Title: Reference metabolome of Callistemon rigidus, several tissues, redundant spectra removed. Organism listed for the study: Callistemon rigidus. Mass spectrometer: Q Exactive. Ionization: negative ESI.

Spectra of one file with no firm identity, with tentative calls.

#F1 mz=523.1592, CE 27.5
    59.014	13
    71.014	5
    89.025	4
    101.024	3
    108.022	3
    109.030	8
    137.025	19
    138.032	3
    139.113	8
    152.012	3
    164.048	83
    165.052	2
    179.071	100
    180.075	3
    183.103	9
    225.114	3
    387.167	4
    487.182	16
Ion formula probably C22H32ClO12-.
Assigned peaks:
59.014 C2H3O2-
71.014 C3H3O2-
109.030 C6H5O2-
137.025 C7H5O3-
139.113 C9H15O-
164.048 C9H8O3-•
179.071 C10H11O3-
183.103 C10H15O3-
487.182 C22H31O12-

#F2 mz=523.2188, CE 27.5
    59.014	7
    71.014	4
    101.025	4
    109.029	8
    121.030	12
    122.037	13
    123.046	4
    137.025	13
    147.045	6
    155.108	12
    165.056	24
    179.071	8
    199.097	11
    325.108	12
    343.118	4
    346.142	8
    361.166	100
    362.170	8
[M-H]- of C26H36O11; a weak lead is Secoisolariciresinol monoglucoside, COc1cc(CC(CO)C(COC2OC(CO)C(O)C(O)C2O)Cc2ccc(O)c(OC)c2)ccc1O or something close to it. Likely class: Lignan glycosides.
Candidates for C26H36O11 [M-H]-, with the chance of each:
Secoisolariciresinol monoglucoside, COc1cc(CC(CO)C(COC2OC(CO)C(O)C(O)C2O)Cc2ccc(O)c(OC)c2)ccc1O 53%
other 47%
Assigned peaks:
59.014 C2H3O2-
71.014 C3H3O2-
109.029 C6H5O2-
121.030 C7H5O2-
122.037 C7H6O2-•
137.025 C7H5O3-
147.045 C9H7O2-
155.108 C9H15O2-
165.056 C9H9O3-
179.071 C10H11O3-
199.097 C10H15O4-
361.166 C20H25O6-

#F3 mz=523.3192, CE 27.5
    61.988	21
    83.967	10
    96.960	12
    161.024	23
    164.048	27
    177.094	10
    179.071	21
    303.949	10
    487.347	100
Ion formula probably C30H48ClO5-.

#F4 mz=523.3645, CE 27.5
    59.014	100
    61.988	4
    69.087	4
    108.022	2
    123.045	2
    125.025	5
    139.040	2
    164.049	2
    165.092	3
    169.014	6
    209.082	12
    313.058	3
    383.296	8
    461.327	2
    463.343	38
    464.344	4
Ion formula probably C30H51O7-.
Assigned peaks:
59.014 C2H3O2-
125.025 C6H5O3-
169.014 C7H5O5-
209.082 C11H13O4-
463.343 C28H47O5-

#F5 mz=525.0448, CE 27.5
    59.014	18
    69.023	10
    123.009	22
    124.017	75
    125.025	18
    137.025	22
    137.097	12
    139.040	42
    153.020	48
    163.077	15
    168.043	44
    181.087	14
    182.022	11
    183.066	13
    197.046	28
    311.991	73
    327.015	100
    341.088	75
Ion formula probably C22H18ClO13-.
Candidates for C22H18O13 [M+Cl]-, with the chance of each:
Nyssoside, COc1c(OC2OC(CO)C(O)C(O)C2O)cc2c(=O)oc3c4c(cc5c(=O)oc1c2c35)OCO4 48%
other 52%
Assigned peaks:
59.014 C2H3O2-
124.017 C6H4O3-•
125.025 C6H5O3-
137.025 C7H5O3-
139.040 C7H7O3-
153.020 C7H5O4-
163.077 C10H11O2-
168.043 C8H8O4-•
181.087 C10H13O3-
182.022 C8H6O5-•
183.066 C9H11O4-
197.046 C9H9O5-

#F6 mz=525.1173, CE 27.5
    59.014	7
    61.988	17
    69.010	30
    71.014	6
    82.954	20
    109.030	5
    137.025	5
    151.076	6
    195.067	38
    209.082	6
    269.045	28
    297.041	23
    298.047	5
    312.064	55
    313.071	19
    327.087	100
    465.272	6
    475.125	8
Ion formula probably C24H26ClO11-.
Assigned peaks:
59.014 C2H3O2-
82.954 ClO3-
109.030 C6H5O2-
137.025 C7H5O3-
151.076 C9H11O2-
195.067 C10H11O4-
209.082 C11H13O4-
269.045 C15H9O5-
297.041 C16H9O6-
312.064 C17H12O6-•
313.071 C11H18ClO8-
327.087 C18H15O6-
475.125 C23H23O11-

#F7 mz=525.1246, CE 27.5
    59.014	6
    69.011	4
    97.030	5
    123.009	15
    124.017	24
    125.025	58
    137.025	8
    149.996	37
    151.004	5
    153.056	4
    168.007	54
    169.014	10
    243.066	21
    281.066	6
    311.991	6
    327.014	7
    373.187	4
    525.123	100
[M-H]- of C23H26O14; a weak lead is COc1cc(C(=O)OC2OC(COC(=O)c3cc(O)c(O)c(O)c3)C(O)C(O)C2O)cc(OC)c1OC or something close to it.
Assigned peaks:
59.014 C2H3O2-
97.030 C5H5O2-
124.017 C6H4O3-•
125.025 C6H5O3-
137.025 C7H5O3-
153.056 C8H9O3-
168.007 C7H4O5-•
169.014 C7H5O5-
243.066 C14H11O4-
281.066 C13H13O7-
525.123 precursor

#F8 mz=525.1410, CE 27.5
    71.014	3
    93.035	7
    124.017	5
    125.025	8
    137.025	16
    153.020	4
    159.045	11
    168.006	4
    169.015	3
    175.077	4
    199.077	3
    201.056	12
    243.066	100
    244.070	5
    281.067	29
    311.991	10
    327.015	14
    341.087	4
Ion formula probably C27H25O11-.
Assigned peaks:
93.035 C6H5O-
125.025 C6H5O3-
137.025 C7H5O3-
159.045 C10H7O2-
201.056 C12H9O3-
243.066 C14H11O4-
281.067 C13H13O7-
341.087 C15H17O9-

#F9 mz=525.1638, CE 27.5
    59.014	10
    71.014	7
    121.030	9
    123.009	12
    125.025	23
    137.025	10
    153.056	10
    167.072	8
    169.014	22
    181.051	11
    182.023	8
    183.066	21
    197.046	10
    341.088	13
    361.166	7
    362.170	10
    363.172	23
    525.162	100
Fragments with one fitting formula: 167.072 C9H11O3-, 153.056 C8H9O3-, 125.025 C6H5O3-, 71.014 C3H3O2-, 59.014 C2H3O2-.

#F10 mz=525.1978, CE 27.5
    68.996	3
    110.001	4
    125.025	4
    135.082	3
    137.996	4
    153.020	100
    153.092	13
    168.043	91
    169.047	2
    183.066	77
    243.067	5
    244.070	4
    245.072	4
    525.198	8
Ion formula probably C25H33O12-.
Assigned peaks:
153.020 C7H5O4-
153.092 C9H13O2-
168.043 C8H8O4-•
183.066 C9H11O4-
243.067 C14H11O4-
525.198 precursor

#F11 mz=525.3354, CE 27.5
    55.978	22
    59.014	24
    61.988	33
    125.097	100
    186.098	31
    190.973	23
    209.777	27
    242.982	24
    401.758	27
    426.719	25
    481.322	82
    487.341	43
Fragments with one fitting formula: 125.097 C8H13O-, 59.014 C2H3O2-.

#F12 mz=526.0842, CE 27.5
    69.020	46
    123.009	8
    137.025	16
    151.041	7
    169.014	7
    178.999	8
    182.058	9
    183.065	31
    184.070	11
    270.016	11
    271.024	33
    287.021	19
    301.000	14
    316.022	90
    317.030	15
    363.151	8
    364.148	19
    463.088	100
Unassigned.

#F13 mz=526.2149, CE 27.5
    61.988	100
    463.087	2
Candidate ion formulas, none certain: C21H36NO14- (score 0.74, explains 83%); C32H33NO4P- (score 0.09, explains 83%).

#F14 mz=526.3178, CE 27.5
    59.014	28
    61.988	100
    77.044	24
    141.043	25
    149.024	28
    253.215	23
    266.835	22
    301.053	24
Ion formula probably C31H44NO6-.
Assigned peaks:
59.014 C2H3O2-
141.043 C6H7NO3-•
149.024 C8H5O3-

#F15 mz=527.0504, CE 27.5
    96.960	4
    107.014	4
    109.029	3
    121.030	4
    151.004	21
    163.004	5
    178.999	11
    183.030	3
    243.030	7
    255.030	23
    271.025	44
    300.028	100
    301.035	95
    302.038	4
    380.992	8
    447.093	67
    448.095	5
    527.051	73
C21H19O14S-; most likely C21H20O14S as [M-H]-. No structure assigned. Likely class: Flavonoids.
Candidates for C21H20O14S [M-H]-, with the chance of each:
CC1OC(Oc2c(-c3ccc(O)c(OS(=O)(=O)O)c3)oc3cc(O)cc(O)c3c2=O)C(O)C(O)C1O 13%
other 87%
Assigned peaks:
121.030 C7H5O2-
243.030 C13H7O5-
300.028 C15H8O7-•
301.035 C15H9O7-
380.992 C15H9O10S-
447.093 C21H19O11-
527.051 precursor

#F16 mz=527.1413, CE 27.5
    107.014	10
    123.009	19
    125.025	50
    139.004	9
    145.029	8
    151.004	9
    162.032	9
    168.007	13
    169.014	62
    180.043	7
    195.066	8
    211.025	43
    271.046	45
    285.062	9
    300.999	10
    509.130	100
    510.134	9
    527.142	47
[M-H]- of C23H28O14; a weak lead is COc1cc(C(O)C(CO)OC2OC(COC(=O)c3cc(O)c(O)c(O)c3)C(O)C(O)C2O)ccc1O or something close to it.
Assigned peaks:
125.025 C6H5O3-
145.029 C9H5O2-
168.007 C7H4O5-•
169.014 C7H5O5-
195.066 C10H11O4-
211.025 C9H7O6-
271.046 C11H11O8-
285.062 C12H13O8-
509.130 C23H25O13-
527.142 precursor

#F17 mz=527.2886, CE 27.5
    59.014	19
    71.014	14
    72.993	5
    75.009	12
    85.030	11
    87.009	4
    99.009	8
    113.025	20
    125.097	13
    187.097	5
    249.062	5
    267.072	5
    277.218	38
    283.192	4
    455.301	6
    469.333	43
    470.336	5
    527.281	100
Fragments with one fitting formula: 125.097 C8H13O-, 113.025 C5H5O3-, 99.009 C4H3O3-, 87.009 C3H3O3-, 85.030 C4H5O2-, 75.009 C2H3O3-, 72.993 C2HO3-, 71.014 C3H3O2-, 59.014 C2H3O2-. Possible markers: 113.025 (hexuronic acid or hexose fragment).

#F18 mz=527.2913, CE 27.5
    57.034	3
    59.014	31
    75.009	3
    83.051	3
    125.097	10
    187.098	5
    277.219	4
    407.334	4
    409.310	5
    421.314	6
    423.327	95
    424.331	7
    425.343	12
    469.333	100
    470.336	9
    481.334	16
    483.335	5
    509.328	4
Fragments with one fitting formula: 125.097 C8H13O-, 59.014 C2H3O2-.

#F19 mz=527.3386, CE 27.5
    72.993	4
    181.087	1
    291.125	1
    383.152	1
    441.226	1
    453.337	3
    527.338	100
Ion formula probably C32H47O6-.
Assigned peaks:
72.993 C2HO3-
181.087 C10H13O3-
291.125 C16H19O5-
453.337 C30H45O3-
527.338 precursor

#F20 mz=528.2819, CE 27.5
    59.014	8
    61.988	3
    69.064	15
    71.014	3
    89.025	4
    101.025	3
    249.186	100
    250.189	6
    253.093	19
Candidate ion formulas, none certain: C26H42NO10- (score 0.80, explains 76%). The first would be C26H43NO10 as [M-H]-. If C26H42NO10-: fragment formulas: 253.093 C9H17O8-, 249.186 C16H25O2-, 59.014 C2H3O2-.

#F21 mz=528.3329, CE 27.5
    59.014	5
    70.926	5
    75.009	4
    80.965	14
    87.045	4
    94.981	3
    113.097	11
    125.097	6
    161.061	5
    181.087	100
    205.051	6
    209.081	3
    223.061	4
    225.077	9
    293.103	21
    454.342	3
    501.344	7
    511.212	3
Ion formula probably C31H46NO6-.
Assigned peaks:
59.014 C2H3O2-
75.009 C2H3O3-
113.097 C7H13O-
125.097 C8H13O-
161.061 C10H9O2-
181.087 C10H13O3-
205.051 C11H9O4-
223.061 C11H11O5-
225.077 C11H13O5-
293.103 C15H17O6-

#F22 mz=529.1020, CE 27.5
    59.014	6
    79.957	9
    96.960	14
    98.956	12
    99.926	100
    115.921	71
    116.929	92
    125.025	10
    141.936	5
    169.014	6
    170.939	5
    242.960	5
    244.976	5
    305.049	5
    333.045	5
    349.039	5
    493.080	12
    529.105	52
Fragments with one fitting formula: 125.025 C6H5O3-, 59.014 C2H3O2-.

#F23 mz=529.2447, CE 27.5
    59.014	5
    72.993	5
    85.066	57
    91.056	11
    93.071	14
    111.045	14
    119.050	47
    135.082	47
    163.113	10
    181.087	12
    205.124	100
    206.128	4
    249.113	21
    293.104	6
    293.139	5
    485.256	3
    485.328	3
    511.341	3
Ion formula probably C29H37O9-.
Assigned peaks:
59.014 C2H3O2-
72.993 C2HO3-
85.066 C5H9O-
91.056 C7H7-
93.071 C7H9-
111.045 C6H7O2-
119.050 C8H7O-
135.082 C9H11O-
163.113 C11H15O-
181.087 C10H13O3-
205.124 C13H17O2-
249.113 C14H17O4-
293.104 C15H17O6-
293.139 C16H21O5-

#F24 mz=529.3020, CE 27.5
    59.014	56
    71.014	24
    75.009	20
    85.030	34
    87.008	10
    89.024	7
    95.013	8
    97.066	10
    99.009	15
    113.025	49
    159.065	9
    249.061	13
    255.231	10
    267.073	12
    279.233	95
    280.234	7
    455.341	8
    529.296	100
Fragments with one fitting formula: 113.025 C5H5O3-, 99.009 C4H3O3-, 85.030 C4H5O2-, 75.009 C2H3O3-, 71.014 C3H3O2-, 59.014 C2H3O2-. Possible markers: 113.025 (hexuronic acid or hexose fragment).

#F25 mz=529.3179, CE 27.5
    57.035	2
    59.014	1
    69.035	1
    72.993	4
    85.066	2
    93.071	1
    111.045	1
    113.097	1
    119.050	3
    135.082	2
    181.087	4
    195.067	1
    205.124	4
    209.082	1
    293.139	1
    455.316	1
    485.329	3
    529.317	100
Ion formula probably C31H45O7-.
Assigned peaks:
57.035 C3H5O-
59.014 C2H3O2-
69.035 C4H5O-
72.993 C2HO3-
85.066 C5H9O-
93.071 C7H9-
111.045 C6H7O2-
113.097 C7H13O-
119.050 C8H7O-
135.082 C9H11O-
181.087 C10H13O3-
195.067 C10H11O4-
205.124 C13H17O2-
209.082 C11H13O4-
293.139 C16H21O5-
455.316 C29H43O4-
485.329 C30H45O5-
529.317 precursor
